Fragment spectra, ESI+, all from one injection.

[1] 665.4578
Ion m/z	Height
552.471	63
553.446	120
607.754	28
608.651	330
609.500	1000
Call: Tentative composition C42H64O4P+. What was isolated is the M+2 isotope of that ion. Retention 58.7 min.

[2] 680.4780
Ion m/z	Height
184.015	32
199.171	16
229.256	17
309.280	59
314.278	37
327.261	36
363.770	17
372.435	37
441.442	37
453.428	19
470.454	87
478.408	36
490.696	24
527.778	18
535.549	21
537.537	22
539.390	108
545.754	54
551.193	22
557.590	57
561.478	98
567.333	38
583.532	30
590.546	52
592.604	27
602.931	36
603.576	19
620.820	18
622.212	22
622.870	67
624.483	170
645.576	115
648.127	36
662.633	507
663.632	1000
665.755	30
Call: Composition C42H67NO4P+; not identified further. Another ion of the same compound would help confirm this. Some main peaks are unassigned, so the spectrum may be mixed. Retention 58.6 min.

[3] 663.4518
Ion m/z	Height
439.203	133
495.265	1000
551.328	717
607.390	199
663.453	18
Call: Mass differences fit C4H8 to 607.390. Likely Tris(2,4-di-tert-butylphenyl)phosphate, CC(C)(C)c1ccc(OP(=O)(Oc2ccc(C(C)(C)C)cc2C(C)(C)C)Oc2ccc(C(C)(C)C)cc2C(C)(C)C)c(C(C)(C)C)c1 or a close isomer (C42H63O4P, [M+H]+). Likely class: Organic phosphoric acids and derivatives. Estimated probability 0.75. Retention 58.6 min.
Chance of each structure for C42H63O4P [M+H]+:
Tris(2,4-di-tert-butylphenyl)phosphate, CC(C)(C)c1ccc(OP(=O)(Oc2ccc(C(C)(C)C)cc2C(C)(C)C)Oc2ccc(C(C)(C)C)cc2C(C)(C)C)c(C(C)(C)C)c1 (0.40)
tris(3,5-ditert-butylphenyl) phosphate, CC(C)(C)c1cc(OP(=O)(Oc2cc(C(C)(C)C)cc(C(C)(C)C)c2)Oc2cc(C(C)(C)C)cc(C(C)(C)C)c2)cc(C(C)(C)C)c1 (0.04)
other (0.56)

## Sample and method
Organism or sample type: Homo sapiens
Instrument: LTQ Orbitrap Velos
Time: 3 hours
Treatment: MERS-CoV delta35 mutant infection
Method: lipidomics, positive mode
Material: Calu-3 2B4 cells
Study: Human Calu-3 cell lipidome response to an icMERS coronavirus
